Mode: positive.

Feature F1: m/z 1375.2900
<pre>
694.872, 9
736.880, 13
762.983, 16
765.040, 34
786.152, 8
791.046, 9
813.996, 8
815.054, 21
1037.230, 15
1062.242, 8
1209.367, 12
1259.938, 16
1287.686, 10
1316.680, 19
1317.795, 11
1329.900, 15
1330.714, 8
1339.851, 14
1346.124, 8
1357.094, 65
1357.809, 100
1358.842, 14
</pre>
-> Best ion formula, uncertain: C94H168NO4+. Another ion of the same compound would help confirm this. Observed at 4456 s.

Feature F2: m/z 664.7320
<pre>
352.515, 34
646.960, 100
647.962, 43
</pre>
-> Reads as inorganic or metal-containing ion. A better scan would help confirm this. Observed at 4457 s.

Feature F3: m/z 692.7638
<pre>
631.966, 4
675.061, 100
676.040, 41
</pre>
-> Reads as inorganic or metal-containing ion. A better scan would help confirm this. Observed at 4458 s.

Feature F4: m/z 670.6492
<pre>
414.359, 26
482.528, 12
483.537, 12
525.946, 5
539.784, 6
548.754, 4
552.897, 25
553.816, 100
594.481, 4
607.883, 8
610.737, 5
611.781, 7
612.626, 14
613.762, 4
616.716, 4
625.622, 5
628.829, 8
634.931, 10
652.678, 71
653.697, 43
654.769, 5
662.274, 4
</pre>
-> Best ion formula, uncertain: C45H84NO2+. A better scan would help confirm this. Observed at 4461 s.

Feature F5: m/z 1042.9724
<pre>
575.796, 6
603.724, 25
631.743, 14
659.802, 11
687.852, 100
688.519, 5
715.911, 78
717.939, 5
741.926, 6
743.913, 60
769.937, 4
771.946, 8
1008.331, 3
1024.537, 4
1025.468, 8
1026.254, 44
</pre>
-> Best ion formula, uncertain: C67H128NO6+. A better scan would help confirm this. Observed at 4462 s.

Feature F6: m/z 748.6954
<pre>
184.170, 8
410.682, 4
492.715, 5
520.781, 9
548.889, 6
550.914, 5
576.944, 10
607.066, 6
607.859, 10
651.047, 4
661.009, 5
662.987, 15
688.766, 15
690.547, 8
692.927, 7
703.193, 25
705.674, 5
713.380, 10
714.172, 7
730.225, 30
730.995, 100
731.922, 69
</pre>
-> Best ion formula, uncertain: C51H90NO2+. Observed at 4463 s.

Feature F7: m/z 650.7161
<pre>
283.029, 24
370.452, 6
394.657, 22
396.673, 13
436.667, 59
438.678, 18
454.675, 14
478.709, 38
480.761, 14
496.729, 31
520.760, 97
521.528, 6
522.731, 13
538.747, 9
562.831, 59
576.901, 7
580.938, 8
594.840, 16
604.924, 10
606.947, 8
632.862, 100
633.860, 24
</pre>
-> The ion is C44H92NO+. A better scan would help confirm this. Observed at 4466 s.

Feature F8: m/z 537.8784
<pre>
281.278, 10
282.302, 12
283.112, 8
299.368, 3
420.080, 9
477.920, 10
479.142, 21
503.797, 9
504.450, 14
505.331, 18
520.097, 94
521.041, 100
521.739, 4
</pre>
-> Reads as inorganic or metal-containing ion. A better scan would help confirm this. Observed at 4470 s.

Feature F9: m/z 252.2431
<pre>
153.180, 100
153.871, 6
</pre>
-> The ion is C15H30N3+. A better scan would help confirm this. Some main peaks are unassigned, so the spectrum may be mixed. Observed at 4475 s.

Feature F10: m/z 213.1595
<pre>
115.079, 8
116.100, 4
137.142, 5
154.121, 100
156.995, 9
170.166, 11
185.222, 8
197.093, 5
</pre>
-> The ion is C11H21N2O2+. A better scan would help confirm this. Some main peaks are unassigned, so the spectrum may be mixed. Observed at 4475 s.

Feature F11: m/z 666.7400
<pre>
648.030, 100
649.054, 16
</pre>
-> Reads as inorganic or metal-containing ion. A better scan would help confirm this. Observed at 4479 s.

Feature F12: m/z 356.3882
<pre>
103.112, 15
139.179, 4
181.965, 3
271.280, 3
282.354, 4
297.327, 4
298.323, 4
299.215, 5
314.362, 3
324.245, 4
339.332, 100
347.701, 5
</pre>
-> Best ion formula, uncertain: C23H50NO+. A better scan would help confirm this. Some main peaks are unassigned, so the spectrum may be mixed. Observed at 4486 s.

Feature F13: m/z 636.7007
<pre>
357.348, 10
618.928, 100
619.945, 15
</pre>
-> Best ion formula, uncertain: C43H90NO+. Observed at 4499 s.

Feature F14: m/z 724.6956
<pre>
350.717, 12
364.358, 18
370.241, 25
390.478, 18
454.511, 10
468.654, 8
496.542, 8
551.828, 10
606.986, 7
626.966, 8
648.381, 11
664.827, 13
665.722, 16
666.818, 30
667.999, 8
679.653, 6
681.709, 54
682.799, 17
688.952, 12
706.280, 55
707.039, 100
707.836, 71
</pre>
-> Best ion formula, uncertain: C49H90NO2+. A better scan would help confirm this. Observed at 4500 s.

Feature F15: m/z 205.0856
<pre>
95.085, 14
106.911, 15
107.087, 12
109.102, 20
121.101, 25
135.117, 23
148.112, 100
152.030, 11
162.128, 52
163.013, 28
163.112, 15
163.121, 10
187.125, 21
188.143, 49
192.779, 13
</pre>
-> Best ion formula, uncertain: C12H13O3+. A better scan would help confirm this. Observed at 4503 s.

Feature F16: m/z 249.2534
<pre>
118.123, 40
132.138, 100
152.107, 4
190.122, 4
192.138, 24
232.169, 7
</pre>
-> Fragments with one fitting formula: 132.138 C7H18NO+, 118.123 C6H16NO+. Formula: undetermined. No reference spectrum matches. Observed at 4505 s.

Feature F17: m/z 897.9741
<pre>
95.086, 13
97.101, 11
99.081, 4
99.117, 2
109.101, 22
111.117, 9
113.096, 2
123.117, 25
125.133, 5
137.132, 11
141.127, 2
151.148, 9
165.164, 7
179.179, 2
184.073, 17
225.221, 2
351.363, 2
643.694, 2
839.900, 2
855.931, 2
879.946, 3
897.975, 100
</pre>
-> Fragments with one fitting formula: 165.164 C12H21+, 151.148 C11H19+, 137.132 C10H17+, 125.133 C9H17+, 123.117 C9H15+, 111.117 C8H15+, 109.101 C8H13+, 99.117 C7H15+, 97.101 C7H13+, 95.086 C7H11+. Formula: undetermined. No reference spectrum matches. Observed at 4510 s.

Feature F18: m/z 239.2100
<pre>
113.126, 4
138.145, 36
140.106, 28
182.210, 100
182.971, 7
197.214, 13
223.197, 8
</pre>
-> The ion is C14H27N2O+. A better scan would help confirm this. Some main peaks are unassigned, so the spectrum may be mixed. Observed at 4514 s.

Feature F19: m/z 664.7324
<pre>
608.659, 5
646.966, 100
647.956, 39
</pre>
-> Reads as inorganic or metal-containing ion. A better scan would help confirm this. Observed at 4519 s.

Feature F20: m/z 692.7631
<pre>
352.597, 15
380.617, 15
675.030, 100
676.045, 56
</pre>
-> Reads as inorganic or metal-containing ion. A better scan would help confirm this. Observed at 4519 s.

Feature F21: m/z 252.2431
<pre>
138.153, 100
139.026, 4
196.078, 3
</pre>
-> The ion is C15H30N3+. A better scan would help confirm this. Some main peaks are unassigned, so the spectrum may be mixed. Observed at 4536 s.

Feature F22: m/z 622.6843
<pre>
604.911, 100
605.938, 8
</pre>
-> Best ion formula, uncertain: C42H88NO+. Observed at 4541 s.

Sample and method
Source: Homo sapiens
Instrument: LTQ Orbitrap Velos
Preparation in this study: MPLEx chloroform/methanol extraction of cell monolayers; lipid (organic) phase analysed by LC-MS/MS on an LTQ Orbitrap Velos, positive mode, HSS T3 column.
Material: primary human airway epithelial cells
Treatment: mock infection
Method: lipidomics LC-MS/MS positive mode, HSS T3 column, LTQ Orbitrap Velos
Time: 48 h
Project: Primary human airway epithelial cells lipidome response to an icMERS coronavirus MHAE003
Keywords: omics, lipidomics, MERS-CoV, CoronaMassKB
